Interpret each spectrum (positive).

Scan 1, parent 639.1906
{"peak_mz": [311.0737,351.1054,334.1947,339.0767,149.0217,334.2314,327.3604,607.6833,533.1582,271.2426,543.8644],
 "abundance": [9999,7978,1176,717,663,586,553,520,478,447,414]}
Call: Ion formula probably C27H36NaO16+. (p = 0.61). Retention time: 145 s.
Peak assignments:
  149.0217: C6H6NaO3+
  271.2426: C20H31+
  311.0737: C12H16NaO8+
  334.1947: C23H26O2+•
  339.0767: C8H19O14+
  351.1054: C15H20NaO8+

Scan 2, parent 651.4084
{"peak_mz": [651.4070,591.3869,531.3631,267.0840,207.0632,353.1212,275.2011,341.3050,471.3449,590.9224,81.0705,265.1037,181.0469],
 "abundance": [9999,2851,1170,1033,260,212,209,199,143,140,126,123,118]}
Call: Ion formula probably C34H60NaO10+. (p = 0.51). Retention time: 463 s.
Peak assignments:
  81.0705: C6H9+
  181.0469: C7H10NaO4+
  207.0632: C9H12NaO4+
  267.0840: C11H16NaO6+
  275.2011: C18H27O2+
  341.3050: C21H41O3+
  353.1212: C15H22NaO8+
  471.3449: C28H48NaO4+
  591.3869: C32H56NaO8+ (loss of C2H4O2)
  651.4070: C34H60NaO10+ precursor

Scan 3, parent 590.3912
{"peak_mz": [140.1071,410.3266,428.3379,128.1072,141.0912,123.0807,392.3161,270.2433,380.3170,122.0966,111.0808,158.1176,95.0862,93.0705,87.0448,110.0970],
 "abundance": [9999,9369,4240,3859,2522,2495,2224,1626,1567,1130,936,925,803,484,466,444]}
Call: Neutral losses: C6H10O5 to 428.3379. Small ions: 123.0807 C8H11O+, 122.0966 C8H12N+, 111.0808 C7H11O+, 95.0862 C7H11+. Candidate ion formulas, none certain: C30H56NO10+ (98% of fragment height). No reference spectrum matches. Retention time: 359 s.

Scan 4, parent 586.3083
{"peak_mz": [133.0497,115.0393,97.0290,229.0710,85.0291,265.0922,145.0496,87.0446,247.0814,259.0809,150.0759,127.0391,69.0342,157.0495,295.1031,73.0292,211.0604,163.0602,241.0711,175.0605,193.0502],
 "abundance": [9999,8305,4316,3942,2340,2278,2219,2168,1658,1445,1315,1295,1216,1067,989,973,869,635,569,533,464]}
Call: Ion formula probably C25H48NO14+. (p = 0.61). Retention time: 319 s.
Peak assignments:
  69.0342: C4H5O+
  73.0292: C3H5O2+
  85.0291: C4H5O2+
  87.0446: C4H7O2+
  97.0290: C5H5O2+
  115.0393: C5H7O3+
  127.0391: C6H7O3+
  133.0497: C5H9O4+
  145.0496: C6H9O4+
  150.0759: C5H12NO4+
  157.0495: C7H9O4+
  163.0602: C6H11O5+
  175.0605: C7H11O5+
  193.0502: C10H9O4+
  211.0604: C10H11O5+
  229.0710: C10H13O6+
  241.0711: C11H13O6+
  247.0814: C10H15O7+
  259.0809: C11H15O7+
  265.0922: C10H17O8+
  295.1031: C11H19O9+

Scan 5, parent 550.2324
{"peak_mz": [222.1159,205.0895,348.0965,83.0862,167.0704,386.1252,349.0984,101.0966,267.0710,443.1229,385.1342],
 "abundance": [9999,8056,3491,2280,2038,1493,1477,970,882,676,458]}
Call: Small ions: 101.0966 C6H13O+, 83.0862 C6H11+. No formula scored well. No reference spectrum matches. Retention time: 203 s.

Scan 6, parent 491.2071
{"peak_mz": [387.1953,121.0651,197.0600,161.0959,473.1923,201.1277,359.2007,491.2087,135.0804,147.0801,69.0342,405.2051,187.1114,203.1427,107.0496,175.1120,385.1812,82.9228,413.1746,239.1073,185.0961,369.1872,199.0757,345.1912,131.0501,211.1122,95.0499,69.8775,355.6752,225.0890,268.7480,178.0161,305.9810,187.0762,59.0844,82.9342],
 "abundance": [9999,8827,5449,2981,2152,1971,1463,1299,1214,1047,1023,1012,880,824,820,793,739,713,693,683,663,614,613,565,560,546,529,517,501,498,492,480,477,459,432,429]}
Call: Ion formula probably C29H31O7+. Another ion of the same compound would help confirm this. (p = 0.59). Retention time: 394 s.
Peak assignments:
  69.0342: C4H5O+
  95.0499: C6H7O+
  107.0496: C7H7O+
  121.0651: C8H9O+
  131.0501: C9H7O+
  135.0804: C9H11O+
  147.0801: C10H11O+
  161.0959: C11H13O+
  175.1120: C12H15O+
  185.0961: C13H13O+
  187.0762: C12H11O2+
  187.1114: C13H15O+
  197.0600: C13H9O2+
  199.0757: C13H11O2+
  201.1277: C14H17O+
  203.1427: C14H19O+
  211.1122: C15H15O+
  239.1073: C16H15O2+
  359.2007: C25H27O2+
  369.1872: C26H25O2+
  385.1812: C26H25O3+
  387.1953: C26H27O3+
  405.2051: C26H29O4+ (loss of C3H2O3)
  413.1746: C27H25O4+ (loss of C2H6O3)
  491.2087: C29H31O7+ precursor

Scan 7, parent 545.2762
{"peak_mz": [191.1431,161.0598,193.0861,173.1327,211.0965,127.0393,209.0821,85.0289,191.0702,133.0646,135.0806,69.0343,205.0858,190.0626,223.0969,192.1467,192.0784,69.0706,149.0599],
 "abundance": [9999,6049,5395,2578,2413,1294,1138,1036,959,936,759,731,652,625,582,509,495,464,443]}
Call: Small ions: 173.1327 C13H17+, 127.0393 C6H7O3+, 85.0289 C4H5O2+, 69.0343 C4H5O+. Candidate ion formulas, none certain: C30H41O9+ (97% of fragment height). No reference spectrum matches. Retention time: 210 s.

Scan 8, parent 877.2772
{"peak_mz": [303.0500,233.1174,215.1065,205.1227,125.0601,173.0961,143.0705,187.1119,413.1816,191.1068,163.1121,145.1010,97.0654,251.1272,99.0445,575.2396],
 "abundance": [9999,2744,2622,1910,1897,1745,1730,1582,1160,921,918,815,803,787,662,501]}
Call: Small ions: 145.1010 C11H13+, 125.0601 C7H9O2+, 99.0445 C5H7O2+, 97.0654 C6H9O+. No formula scored well. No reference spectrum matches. Retention time: 305 s.

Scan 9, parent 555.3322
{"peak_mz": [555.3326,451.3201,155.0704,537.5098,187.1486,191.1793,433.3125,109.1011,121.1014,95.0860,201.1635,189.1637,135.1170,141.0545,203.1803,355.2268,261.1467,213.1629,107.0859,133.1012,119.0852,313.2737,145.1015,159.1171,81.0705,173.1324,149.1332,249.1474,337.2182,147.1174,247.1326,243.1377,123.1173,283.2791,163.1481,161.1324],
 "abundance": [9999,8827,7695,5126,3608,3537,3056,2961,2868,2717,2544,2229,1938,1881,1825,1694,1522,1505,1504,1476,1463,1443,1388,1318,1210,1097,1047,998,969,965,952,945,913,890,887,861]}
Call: Ion formula probably C33H47O7+. (p = 0.58). Retention time: 436 s.
Peak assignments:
  81.0705: C6H9+
  95.0860: C7H11+
  107.0859: C8H11+
  109.1011: C8H13+
  119.0852: C9H11+
  121.1014: C9H13+
  123.1173: C9H15+
  133.1012: C10H13+
  135.1170: C10H15+
  141.0545: C7H9O3+
  145.1015: C11H13+
  147.1174: C11H15+
  149.1332: C11H17+
  155.0704: C8H11O3+
  159.1171: C12H15+
  161.1324: C12H17+
  163.1481: C12H19+
  173.1324: C13H17+
  187.1486: C14H19+
  189.1637: C14H21+
  191.1793: C14H23+
  201.1635: C15H21+
  203.1803: C15H23+
  243.1377: C16H19O2+
  247.1326: C15H19O3+
  313.2737: C19H37O3+
  337.2182: C23H29O2+
  355.2268: C23H31O3+
  433.3125: C30H41O2+
  451.3201: C30H43O3+
  555.3326: C33H47O7+ precursor

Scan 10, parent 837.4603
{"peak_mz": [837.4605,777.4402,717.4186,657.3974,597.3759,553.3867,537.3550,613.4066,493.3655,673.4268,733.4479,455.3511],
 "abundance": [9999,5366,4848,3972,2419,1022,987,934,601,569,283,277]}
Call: C42H70NaO15+; most likely C42H70O15 as [M+Na]+. No structure assigned. (p = 0.74). Retention time: 466 s.
Peak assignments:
  493.3655: C31H50NaO3+
  537.3550: C32H50NaO5+
  553.3867: C33H54NaO5+
  597.3759: C34H54NaO7+
  613.4066: C35H58NaO7+
  657.3974: C36H58NaO9+
  673.4268: C37H62NaO9+
  717.4186: C38H62NaO11+
  733.4479: C39H66NaO11+
  777.4402: C40H66NaO13+ (loss of C2H4O2)
  837.4605: C42H70NaO15+ precursor

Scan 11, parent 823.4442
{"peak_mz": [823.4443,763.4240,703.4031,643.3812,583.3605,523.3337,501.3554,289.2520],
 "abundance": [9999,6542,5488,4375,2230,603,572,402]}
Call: Neutral losses: C2H4O2 to 763.4240, C6H12O6 to 643.3812. No formula scored well. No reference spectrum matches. Retention time: 456 s.

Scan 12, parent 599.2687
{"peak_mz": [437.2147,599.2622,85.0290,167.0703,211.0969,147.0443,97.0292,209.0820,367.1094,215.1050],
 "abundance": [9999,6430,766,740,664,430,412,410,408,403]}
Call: Neutral losses: C6H10O5 to 437.2147. Small ions: 85.0290 C4H5O2+. No formula scored well. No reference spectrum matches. Retention time: 309 s.

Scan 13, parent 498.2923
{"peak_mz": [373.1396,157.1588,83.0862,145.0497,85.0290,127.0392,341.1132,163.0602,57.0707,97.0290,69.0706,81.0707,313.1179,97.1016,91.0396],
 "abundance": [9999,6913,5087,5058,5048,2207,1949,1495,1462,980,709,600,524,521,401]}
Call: C22H44NO11+; most likely C22H40O11 as [M+NH4]+. No structure assigned. (p = 0.95). Retention time: 330 s.
Peak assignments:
  57.0707: C4H9+
  69.0706: C5H9+
  81.0707: C6H9+
  83.0862: C6H11+
  85.0290: C4H5O2+
  91.0396: C3H7O3+
  97.0290: C5H5O2+
  97.1016: C7H13+
  127.0392: C6H7O3+
  145.0497: C6H9O4+
  157.1588: C10H21O+
  163.0602: C6H11O5+
Chance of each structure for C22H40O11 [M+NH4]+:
  8% CC(C)=CCCC(C)CCOC1OC(CO)C(OC2OC(CO)C(O)C(O)C2O)C(O)C1O
  4% CC1CCC(C(C)C)C(OC2OC(CO)C(O)C(O)C2OC2OC(CO)C(O)C(O)C2O)C1
  88% something else

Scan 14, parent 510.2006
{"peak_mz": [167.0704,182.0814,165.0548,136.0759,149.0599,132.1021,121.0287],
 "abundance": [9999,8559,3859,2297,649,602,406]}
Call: Candidate ion formulas, none certain: C21H36NO11S+ (100% of fragment height). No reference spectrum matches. Retention time: 137 s.

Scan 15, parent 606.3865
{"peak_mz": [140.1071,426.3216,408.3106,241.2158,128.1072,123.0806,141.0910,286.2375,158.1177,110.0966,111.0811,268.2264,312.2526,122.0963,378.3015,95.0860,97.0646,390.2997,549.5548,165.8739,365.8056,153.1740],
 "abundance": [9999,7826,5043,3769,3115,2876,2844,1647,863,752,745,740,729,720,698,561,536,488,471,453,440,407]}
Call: Small ions: 128.1072 C7H14NO+, 122.0963 C8H12N+, 111.0811 C7H11O+, 110.0966 C7H12N+, 95.0860 C7H11+. Candidate ion formulas, none certain: C30H56NO11+ (95% of fragment height). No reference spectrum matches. Retention time: 368 s.

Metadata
Organism or sample type: Betula populifolia
Acquired on: Orbitrap Fusion
Study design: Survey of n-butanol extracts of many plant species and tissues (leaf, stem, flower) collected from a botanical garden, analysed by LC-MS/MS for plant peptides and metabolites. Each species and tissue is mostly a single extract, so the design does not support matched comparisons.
Setting: botanical garden, adult live plants
Material: leaf
Project: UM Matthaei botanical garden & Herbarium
Keywords: Plant peptides
